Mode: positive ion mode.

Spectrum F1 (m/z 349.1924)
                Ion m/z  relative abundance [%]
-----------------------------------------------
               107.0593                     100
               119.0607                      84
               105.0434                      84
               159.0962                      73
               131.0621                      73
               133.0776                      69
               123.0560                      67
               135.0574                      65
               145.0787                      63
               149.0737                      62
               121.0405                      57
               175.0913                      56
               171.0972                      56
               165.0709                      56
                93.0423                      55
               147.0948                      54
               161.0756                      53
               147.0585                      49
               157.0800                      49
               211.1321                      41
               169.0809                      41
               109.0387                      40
Small ions: 119.0607 C7H7N2+. No confident formula. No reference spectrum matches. Elutes at 3.4 min.

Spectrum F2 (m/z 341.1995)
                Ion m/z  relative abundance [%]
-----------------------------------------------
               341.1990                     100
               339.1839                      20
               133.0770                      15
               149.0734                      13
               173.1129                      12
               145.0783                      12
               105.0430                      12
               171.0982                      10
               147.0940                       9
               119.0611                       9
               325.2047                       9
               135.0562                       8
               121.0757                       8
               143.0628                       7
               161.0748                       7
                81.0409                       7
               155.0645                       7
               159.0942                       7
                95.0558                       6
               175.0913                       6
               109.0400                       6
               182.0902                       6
Small ions: 109.0400 C5H5N2O+. No confident formula. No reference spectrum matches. Elutes at 3.4 min.

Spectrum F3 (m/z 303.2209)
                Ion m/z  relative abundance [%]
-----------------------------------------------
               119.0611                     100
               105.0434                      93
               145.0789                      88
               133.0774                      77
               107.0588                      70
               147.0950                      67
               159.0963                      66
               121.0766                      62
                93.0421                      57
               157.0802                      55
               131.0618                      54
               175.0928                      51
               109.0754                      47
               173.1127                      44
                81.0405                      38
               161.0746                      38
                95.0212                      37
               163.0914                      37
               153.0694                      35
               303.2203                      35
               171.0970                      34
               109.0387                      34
No confident formula. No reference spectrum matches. Elutes at 3.4 min.

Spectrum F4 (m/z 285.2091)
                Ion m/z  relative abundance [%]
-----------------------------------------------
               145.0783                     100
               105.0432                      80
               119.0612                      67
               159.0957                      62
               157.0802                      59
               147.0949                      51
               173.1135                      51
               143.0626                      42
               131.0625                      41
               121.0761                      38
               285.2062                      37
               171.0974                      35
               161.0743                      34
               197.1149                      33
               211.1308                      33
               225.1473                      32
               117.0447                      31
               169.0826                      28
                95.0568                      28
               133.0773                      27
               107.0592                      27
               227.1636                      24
Small ions: 117.0447 C7H5N2+. No confident formula. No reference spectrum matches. Elutes at 3.4 min.

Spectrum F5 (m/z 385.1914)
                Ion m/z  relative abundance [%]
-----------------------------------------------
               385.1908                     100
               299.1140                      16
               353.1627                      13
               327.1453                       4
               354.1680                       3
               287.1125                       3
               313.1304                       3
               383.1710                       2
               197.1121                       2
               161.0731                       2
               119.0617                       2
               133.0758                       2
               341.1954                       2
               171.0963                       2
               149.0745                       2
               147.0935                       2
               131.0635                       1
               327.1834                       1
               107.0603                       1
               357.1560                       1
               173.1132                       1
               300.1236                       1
Small ions: 107.0603 C6H7N2+. No confident formula. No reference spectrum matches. Elutes at 3.4 min.

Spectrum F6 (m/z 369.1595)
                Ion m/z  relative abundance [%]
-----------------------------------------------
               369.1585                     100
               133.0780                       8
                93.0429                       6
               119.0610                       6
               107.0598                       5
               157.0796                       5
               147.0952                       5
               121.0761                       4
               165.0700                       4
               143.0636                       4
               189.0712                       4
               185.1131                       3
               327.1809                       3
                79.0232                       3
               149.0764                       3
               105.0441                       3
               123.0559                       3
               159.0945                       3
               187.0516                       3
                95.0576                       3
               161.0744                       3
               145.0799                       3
Small ions: 123.0559 C6H7N2O+. No confident formula. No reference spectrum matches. Elutes at 3.4 min.

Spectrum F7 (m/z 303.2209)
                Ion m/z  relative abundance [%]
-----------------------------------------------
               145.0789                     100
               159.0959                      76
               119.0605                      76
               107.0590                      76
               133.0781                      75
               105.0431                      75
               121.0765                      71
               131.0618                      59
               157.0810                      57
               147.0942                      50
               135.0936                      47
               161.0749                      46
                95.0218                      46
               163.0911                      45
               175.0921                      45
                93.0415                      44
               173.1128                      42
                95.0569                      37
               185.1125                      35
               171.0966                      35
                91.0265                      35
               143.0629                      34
No confident formula. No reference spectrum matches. Elutes at 3.4 min.

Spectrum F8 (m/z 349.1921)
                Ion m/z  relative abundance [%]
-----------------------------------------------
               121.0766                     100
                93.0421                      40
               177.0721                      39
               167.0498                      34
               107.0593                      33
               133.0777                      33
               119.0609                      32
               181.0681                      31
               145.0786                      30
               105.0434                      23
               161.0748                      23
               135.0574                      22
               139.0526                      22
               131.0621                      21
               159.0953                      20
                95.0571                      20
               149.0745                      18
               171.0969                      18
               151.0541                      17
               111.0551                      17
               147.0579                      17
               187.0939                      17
Small ions: 119.0609 C7H7N2+, 111.0551 C5H7N2O+. No confident formula. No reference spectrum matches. Elutes at 3.4 min.

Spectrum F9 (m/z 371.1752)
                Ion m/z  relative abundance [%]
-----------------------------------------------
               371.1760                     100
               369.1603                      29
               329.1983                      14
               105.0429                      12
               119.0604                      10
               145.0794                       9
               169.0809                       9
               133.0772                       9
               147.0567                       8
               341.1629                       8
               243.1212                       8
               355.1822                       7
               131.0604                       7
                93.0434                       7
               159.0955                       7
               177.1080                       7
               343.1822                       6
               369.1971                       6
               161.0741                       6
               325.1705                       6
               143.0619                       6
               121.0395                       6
Precursor loses CH2O to 341.1629. Small ions: 119.0604 C7H7N2+. No confident formula. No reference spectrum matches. Elutes at 3.5 min.

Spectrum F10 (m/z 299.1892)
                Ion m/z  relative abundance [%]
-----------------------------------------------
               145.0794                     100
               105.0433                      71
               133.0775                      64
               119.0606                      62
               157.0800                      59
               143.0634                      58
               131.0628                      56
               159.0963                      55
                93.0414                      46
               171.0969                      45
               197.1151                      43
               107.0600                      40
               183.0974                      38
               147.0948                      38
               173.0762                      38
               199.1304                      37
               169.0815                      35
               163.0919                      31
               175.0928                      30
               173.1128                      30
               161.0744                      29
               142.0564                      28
Small ions: 107.0600 C6H7N2+. No confident formula. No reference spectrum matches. Elutes at 3.5 min.

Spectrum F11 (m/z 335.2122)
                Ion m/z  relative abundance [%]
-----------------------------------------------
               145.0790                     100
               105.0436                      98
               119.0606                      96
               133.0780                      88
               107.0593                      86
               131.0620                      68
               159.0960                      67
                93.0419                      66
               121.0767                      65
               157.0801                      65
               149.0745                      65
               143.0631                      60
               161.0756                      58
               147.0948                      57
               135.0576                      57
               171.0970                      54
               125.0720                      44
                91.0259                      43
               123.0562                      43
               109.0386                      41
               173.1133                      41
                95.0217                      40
Small ions: 119.0606 C7H7N2+. No confident formula. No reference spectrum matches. Elutes at 3.5 min.

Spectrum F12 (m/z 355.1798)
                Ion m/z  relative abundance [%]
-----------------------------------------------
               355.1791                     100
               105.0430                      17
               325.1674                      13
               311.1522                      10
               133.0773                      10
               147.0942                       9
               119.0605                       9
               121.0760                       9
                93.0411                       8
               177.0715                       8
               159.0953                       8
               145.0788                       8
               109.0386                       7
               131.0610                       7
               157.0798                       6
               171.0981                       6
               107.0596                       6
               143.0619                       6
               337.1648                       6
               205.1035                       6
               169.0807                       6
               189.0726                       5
Precursor loses CH2O to 325.1674. Small ions: 119.0605 C7H7N2+. No confident formula. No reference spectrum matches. Elutes at 3.5 min.

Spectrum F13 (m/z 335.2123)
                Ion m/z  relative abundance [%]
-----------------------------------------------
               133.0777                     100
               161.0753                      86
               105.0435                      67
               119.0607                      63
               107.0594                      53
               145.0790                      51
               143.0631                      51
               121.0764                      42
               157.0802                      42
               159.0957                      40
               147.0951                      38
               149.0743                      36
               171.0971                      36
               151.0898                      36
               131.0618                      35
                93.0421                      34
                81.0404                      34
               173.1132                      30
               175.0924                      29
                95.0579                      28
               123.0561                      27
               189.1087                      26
Small ions: 119.0607 C7H7N2+. No confident formula. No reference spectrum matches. Elutes at 3.6 min.

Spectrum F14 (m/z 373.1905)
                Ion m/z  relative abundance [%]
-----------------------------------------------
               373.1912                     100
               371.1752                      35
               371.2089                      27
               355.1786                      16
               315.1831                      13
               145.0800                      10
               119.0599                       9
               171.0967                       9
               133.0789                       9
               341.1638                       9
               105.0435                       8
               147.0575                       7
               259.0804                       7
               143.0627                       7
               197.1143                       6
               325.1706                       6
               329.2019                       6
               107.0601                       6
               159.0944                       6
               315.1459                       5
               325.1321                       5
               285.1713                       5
Precursor loses H2O to 355.1786, CH4O to 341.1638. Small ions: 119.0599 C7H7N2+, 107.0601 C6H7N2+. No confident formula. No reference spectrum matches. Elutes at 3.6 min.

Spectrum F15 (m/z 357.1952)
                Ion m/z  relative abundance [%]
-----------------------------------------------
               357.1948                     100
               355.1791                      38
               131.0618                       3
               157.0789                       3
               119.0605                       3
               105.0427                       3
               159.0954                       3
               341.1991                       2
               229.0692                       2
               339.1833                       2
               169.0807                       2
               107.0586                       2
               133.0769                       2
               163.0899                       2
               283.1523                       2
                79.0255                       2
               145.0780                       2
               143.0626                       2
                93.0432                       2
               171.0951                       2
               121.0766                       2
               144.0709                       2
Small ions: 119.0605 C7H7N2+. Candidate ion formulas, none certain: C17H30N2O4P+ 0.16. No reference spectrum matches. Elutes at 3.6 min.

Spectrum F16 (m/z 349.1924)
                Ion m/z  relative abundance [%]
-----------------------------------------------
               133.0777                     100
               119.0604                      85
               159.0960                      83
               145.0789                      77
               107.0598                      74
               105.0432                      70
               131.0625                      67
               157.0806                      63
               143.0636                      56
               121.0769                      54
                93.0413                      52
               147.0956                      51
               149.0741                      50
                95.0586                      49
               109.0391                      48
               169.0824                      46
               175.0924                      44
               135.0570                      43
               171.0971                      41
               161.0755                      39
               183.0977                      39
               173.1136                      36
Small ions: 119.0604 C7H7N2+, 109.0391 C5H5N2O+, 107.0598 C6H7N2+. No confident formula. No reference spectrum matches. Elutes at 3.6 min.

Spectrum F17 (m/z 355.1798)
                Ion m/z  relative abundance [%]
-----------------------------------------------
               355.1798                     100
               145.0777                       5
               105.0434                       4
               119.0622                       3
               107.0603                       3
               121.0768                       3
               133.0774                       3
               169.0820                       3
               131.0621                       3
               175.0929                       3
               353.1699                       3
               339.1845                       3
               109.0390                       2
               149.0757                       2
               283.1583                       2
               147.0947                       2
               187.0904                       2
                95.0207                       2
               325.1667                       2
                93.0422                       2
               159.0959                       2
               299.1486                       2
Small ions: 107.0603 C6H7N2+. No confident formula. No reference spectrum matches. Elutes at 3.7 min.

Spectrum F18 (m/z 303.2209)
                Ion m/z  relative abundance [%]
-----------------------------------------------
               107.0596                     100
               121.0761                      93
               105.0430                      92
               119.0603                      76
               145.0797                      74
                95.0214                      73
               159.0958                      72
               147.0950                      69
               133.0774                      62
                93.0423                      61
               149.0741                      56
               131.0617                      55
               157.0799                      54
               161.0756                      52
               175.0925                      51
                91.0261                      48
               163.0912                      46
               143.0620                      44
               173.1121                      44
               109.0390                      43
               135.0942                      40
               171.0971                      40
No confident formula. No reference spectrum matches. Elutes at 3.7 min.

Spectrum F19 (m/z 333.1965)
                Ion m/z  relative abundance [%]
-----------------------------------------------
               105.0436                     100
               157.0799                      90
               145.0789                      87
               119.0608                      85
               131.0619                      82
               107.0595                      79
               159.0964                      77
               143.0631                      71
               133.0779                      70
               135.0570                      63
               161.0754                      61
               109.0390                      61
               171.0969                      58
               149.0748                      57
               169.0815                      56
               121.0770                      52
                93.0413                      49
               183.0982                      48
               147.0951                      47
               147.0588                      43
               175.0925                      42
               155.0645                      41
Small ions: 119.0608 C7H7N2+. No confident formula. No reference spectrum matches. Elutes at 3.7 min.

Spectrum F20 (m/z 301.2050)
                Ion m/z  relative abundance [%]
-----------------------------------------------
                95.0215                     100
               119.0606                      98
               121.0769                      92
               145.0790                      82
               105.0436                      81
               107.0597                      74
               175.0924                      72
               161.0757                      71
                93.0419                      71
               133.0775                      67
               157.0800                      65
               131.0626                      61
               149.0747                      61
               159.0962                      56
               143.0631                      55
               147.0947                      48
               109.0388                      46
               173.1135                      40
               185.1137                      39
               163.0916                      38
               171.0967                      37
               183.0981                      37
No confident formula. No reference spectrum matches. Elutes at 3.7 min.

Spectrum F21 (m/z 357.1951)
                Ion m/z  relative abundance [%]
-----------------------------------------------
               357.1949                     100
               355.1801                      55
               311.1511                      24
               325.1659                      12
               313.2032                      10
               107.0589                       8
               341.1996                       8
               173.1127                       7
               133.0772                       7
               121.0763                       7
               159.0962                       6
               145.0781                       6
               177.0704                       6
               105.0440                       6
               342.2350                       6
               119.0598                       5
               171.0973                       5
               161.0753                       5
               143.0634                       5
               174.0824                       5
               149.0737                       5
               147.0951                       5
No confident formula. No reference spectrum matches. Elutes at 3.7 min.

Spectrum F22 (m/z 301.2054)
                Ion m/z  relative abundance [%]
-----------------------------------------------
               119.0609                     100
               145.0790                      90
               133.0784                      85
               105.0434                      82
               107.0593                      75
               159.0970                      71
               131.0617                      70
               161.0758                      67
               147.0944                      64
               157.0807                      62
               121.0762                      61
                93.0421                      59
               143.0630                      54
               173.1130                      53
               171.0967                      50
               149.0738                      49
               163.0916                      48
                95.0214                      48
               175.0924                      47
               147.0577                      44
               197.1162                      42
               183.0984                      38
No confident formula. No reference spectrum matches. Elutes at 3.8 min.

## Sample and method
Organism: Sarcophyton glaucum
Mass spectrometer: maXis
Extract: dichloromethane-methanol (1:1)
Method: C18 reverse phase, ESI positive, maXis
Latitude and longitude as deposited: 7.26 N, 134.52 E
Material: soft coral crude extract
Setting: Short Drop-Off, outer slope
Strain: S. glaucum clade D
Data set: Sarcophyton coral samples from Palau
Keywords: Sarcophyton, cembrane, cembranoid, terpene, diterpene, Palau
